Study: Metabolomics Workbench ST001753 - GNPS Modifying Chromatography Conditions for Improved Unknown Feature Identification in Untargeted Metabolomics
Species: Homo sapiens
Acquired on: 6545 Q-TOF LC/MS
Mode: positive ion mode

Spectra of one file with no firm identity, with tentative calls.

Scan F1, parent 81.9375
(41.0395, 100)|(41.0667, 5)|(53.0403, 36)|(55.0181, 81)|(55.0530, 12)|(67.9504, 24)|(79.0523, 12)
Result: Formula: undetermined. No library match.

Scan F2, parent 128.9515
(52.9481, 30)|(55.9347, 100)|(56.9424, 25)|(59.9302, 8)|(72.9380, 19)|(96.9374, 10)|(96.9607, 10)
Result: Likely inorganic or metal-containing ion.

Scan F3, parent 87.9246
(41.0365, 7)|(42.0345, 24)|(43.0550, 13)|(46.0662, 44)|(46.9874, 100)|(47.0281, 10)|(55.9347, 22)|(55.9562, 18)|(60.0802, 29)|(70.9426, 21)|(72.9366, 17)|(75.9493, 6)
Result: Formula: undetermined. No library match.
